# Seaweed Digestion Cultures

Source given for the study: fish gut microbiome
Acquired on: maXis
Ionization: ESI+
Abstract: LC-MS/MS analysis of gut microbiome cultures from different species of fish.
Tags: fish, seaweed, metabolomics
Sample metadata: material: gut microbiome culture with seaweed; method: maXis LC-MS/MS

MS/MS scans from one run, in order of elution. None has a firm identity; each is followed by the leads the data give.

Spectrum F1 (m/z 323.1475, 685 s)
123.0416(14.1) C5H8NaO2+; 177.0919(12.0) C11H13O2+ (loss of C4H11NaO4); 179.0687(10.7) C8H12NaO3+ (loss of C7H12O3); 191.0683(11.7) C9H12NaO3+ (loss of C6H12O3); 193.0835(19.3) C9H14NaO3+ (loss of C6H10O3); 205.0847(10.8) C10H14NaO3+ (loss of C5H10O3);
209.0793(19.9) C9H14NaO4+ (loss of C6H10O2); 219.0993(9.2) C11H16NaO3+ (loss of C4H8O3); 235.1326(47.9) C12H20NaO3+ (loss of C3H4O3); 237.1077(10.3); 263.1677(9.8); 264.1635(8.3);
265.1049(99.7) C12H18NaO5+ (loss of C3H6O); 267.1200(14.2); 321.1347(12.6); 321.1685(15.2); 321.2046(16.2); 323.1462(100.0) precursor
What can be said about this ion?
Likely formula C15H24O6 ([M+Na]+, ion C15H24NaO6+).

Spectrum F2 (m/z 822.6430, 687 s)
123.0427(0.9) C5H8NaO2+; 181.0852(1.0) C8H14NaO3+; 197.0819(1.2) C10H13O4+; 216.9239(1.8); 218.9201(0.7); 221.1148(0.6);
226.9535(2.1); 237.1099(1.0) C11H18NaO4+; 239.1274(0.7) C11H20NaO4+; 252.2711(0.9) C17H34N+; 264.2701(5.3) C18H34N+; 385.1896(0.6) C19H29O8+;
559.5194(0.8); 616.6039(0.6); 628.6035(2.0); 646.6138(1.5) C40H81NNaO3+ (loss of C6H8O6); 808.6638(1.2); 822.6427(100.0) precursor
What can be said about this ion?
Ion formula probably C46H89NNaO9+.

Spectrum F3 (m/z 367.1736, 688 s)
121.0635(22.6) C6H10NaO+; 123.0422(37.3) C5H8NaO2+; 137.0587(33.3) C6H10NaO2+; 162.9983(18.8); 165.0543(15.6) C7H10NaO3+; 179.0691(64.5) C8H12NaO3+ (loss of C9H16O4);
181.0842(19.9) C8H14NaO3+ (loss of C9H14O4); 193.0829(20.8); 221.1163(17.2) C11H18NaO3+ (loss of C6H10O4); 237.1102(100.0) C11H18NaO4+ (loss of C6H10O3); 293.1371(20.4) C14H22NaO5+ (loss of C3H6O2); 307.1168(19.0) C14H20NaO6+ (loss of C3H8O);
307.1534(23.4) C15H24NaO5+ (loss of C2H4O2); 309.1306(16.6); 309.1680(25.5) C15H26NaO5+ (loss of C2H2O2); 365.1543(20.3); 365.1943(25.5); 367.1710(29.1) precursor
Annotation?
Likely formula C17H28O7 ([M+Na]+, ion C17H28NaO7+). A better scan would help confirm this.

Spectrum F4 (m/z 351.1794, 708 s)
80.9496(8.9); 90.9782(19.3); 123.0433(22.9) C5H8NaO2+; 179.0701(10.3) C8H12NaO3+ (loss of C9H16O3); 181.0845(15.2) C8H14NaO3+ (loss of C9H14O3); 193.0814(14.8);
221.1170(10.8) C11H18NaO3+ (loss of C6H10O3); 235.0945(57.3) C11H16NaO4+ (loss of C6H12O2); 235.1368(11.7); 237.1098(19.4) C11H18NaO4+ (loss of C6H10O2); 291.1224(15.7) C14H20NaO5+ (loss of C3H8O); 291.1571(16.9) C15H24NaO4+ (loss of C2H4O2);
293.1367(100.0) C14H22NaO5+ (loss of C3H6O); 294.1414(11.0); 295.1537(10.4) C14H24NaO5+ (loss of C3H4O); 349.1703(16.9); 349.1890(22.4); 351.1772(41.5) precursor
Which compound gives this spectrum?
Likely formula C17H28O6 ([M+Na]+, ion C17H28NaO6+).

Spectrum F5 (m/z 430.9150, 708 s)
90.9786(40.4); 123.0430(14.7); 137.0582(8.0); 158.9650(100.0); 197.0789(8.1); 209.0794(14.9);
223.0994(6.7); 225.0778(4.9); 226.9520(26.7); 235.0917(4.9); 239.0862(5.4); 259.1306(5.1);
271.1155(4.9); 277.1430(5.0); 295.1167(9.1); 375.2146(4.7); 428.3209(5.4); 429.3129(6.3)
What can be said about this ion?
Likely inorganic or metal-containing ion. A better scan would help confirm this.

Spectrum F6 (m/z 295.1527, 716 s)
90.9780(75.2); 123.0435(22.6) C5H8NaO2+ (loss of C9H16O3); 123.0833(11.1); 137.0583(5.9) C6H10NaO2+ (loss of C8H14O3); 158.9643(20.4); 179.0688(81.9) C8H12NaO3+ (loss of C6H12O2);
179.1042(8.7) C9H16NaO2+ (loss of C5H8O3); 180.0725(15.8); 195.0972(26.3); 221.1195(6.6) C13H17O3+ (loss of CH7NaO2); 223.0931(6.7); 235.0956(72.9) C11H16NaO4+ (loss of C3H8O);
236.1016(7.5); 237.1111(100.0) C11H18NaO4+ (loss of C3H6O); 238.1140(9.5); 293.1361(16.8); 293.1738(9.5); 295.1518(26.2) precursor
What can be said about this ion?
Ion formula probably C14H24NaO5+.
Structure candidates for C14H24O5 [M+Na]+, most likely first: 1,2-bis[(4S)-2,2-dimethyl-1,3-dioxolan-4-yl]but-3-en-2-ol, C=CC(O)(CC1COC(C)(C)O1)C1COC(C)(C)O1: 0.16 | not listed: 0.84

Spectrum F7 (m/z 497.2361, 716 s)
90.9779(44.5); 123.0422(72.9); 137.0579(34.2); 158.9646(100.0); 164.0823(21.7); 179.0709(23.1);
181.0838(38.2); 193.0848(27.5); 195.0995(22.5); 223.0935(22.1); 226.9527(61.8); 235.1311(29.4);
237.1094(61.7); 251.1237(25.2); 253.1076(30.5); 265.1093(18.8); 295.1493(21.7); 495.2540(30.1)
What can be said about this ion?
No confident match or formula.

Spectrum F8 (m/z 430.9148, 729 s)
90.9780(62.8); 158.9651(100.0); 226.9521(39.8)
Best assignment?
Likely inorganic or metal-containing ion.

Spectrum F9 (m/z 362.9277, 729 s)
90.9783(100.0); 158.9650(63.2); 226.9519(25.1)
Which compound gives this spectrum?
Likely inorganic or metal-containing ion.

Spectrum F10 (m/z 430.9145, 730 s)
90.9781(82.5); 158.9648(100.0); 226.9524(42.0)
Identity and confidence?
Likely inorganic or metal-containing ion.

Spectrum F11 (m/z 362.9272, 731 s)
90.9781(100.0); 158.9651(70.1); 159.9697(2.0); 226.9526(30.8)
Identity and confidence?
Likely inorganic or metal-containing ion.

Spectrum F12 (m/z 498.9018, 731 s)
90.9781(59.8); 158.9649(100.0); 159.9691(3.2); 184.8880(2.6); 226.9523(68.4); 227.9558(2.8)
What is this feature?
Probably not a sample metabolite as such: salt cluster ion, C7H3O10F6Na6+.

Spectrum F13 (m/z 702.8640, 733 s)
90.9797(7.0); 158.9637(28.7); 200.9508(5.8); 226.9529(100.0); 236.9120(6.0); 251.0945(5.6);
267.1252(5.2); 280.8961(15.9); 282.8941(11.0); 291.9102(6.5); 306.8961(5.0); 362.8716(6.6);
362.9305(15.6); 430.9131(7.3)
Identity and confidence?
Probably not a sample metabolite as such: salt cluster ion, C7H14O21P2Na9+. A better scan would help confirm this.

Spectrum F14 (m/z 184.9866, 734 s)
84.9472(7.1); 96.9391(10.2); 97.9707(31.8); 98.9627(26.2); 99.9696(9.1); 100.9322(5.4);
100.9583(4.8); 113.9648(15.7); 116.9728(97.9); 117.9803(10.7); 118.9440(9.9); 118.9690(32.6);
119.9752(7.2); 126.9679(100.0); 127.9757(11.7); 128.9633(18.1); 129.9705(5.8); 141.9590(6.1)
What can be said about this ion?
Likely inorganic or metal-containing ion.

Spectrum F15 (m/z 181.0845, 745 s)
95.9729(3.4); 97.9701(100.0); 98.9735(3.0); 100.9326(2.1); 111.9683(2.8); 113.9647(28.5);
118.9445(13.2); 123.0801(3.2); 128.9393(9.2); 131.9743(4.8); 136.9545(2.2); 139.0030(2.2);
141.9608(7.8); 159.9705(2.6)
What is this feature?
Likely inorganic or metal-containing ion.

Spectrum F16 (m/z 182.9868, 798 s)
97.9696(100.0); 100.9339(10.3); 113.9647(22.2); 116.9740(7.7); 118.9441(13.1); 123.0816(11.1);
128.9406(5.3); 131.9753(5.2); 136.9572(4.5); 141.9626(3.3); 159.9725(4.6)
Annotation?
Likely inorganic or metal-containing ion.
